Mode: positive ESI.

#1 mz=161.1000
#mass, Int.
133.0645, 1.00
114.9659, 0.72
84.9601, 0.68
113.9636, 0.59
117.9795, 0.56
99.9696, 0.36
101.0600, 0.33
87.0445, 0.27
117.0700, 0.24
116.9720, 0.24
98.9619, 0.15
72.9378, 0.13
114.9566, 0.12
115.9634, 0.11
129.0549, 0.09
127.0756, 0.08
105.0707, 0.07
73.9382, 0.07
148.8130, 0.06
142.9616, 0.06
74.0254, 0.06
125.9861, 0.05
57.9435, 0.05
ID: Not annotated. RT 153 s.

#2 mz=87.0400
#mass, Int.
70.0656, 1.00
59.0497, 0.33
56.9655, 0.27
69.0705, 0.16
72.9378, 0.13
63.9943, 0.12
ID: No annotation. RT 153 s.

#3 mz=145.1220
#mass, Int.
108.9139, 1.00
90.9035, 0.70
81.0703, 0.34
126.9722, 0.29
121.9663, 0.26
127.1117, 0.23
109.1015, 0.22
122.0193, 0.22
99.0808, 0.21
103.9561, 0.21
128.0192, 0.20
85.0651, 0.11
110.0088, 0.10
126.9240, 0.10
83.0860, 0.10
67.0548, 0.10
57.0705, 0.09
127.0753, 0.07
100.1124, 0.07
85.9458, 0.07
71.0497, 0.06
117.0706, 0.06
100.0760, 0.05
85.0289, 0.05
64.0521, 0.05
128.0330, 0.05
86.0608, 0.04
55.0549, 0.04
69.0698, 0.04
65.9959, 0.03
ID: Ion C8H17O2+, likely [M+H]+ of C8H16O2; structure open. Some main peaks are unassigned, so the spectrum may be mixed. RT 153 s.

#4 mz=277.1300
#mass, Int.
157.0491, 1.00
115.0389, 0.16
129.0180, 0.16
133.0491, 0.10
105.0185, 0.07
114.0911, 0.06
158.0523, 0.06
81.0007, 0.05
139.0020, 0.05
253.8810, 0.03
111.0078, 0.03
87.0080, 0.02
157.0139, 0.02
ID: Fragments with one fitting formula: 115.0389 C5H7O3+, 105.0185 C3H5O4+. RT 154 s.

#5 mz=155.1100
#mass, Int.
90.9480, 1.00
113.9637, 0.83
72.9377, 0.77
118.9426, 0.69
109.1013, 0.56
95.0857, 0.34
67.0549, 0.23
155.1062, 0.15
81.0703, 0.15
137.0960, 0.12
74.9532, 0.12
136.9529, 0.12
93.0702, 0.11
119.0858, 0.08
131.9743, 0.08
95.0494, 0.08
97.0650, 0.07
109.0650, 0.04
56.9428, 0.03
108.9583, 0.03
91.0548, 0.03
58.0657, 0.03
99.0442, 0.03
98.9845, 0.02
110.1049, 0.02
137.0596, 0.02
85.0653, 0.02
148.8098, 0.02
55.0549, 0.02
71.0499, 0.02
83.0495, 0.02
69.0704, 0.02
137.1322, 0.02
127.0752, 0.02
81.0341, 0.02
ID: No confident match or formula. RT 154 s.

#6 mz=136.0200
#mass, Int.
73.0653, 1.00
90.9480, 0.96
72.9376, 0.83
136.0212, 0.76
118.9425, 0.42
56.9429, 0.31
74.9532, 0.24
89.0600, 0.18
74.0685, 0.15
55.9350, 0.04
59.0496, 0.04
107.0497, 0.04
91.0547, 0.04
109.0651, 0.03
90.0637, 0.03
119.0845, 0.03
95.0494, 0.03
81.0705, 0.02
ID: Unassigned. RT 154 s.

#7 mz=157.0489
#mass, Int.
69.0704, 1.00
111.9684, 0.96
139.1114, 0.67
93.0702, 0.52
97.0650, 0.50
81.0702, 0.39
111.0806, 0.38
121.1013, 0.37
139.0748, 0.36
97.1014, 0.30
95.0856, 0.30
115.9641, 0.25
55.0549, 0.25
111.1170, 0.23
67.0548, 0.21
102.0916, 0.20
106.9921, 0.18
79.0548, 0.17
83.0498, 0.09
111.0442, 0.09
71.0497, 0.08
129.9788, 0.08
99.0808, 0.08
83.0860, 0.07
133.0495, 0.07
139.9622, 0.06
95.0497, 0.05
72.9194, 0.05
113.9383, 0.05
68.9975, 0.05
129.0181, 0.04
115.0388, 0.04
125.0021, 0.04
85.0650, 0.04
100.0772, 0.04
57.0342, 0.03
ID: Composition C7H9O4+; not identified further. A better scan would help confirm this. Some main peaks are unassigned, so the spectrum may be mixed. RT 155 s.

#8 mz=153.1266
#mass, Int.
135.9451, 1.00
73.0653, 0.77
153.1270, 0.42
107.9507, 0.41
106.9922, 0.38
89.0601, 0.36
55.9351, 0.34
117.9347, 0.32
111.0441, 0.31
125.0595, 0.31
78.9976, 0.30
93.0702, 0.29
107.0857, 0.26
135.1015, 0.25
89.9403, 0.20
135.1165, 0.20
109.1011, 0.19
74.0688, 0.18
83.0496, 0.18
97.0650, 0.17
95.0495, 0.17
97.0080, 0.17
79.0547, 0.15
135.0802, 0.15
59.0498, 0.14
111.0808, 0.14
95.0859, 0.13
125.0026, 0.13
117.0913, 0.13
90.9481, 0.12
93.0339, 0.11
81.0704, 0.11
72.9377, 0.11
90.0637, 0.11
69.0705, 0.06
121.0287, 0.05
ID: Ion C10H17O+, likely [M+H]+ of C10H16O; structure open. Some main peaks are unassigned, so the spectrum may be mixed. RT 155 s.

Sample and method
Organisms in the study include: Bacteria, Fungi
Instrument: Q Exactive Plus
Material: building material coupon swab
Setting: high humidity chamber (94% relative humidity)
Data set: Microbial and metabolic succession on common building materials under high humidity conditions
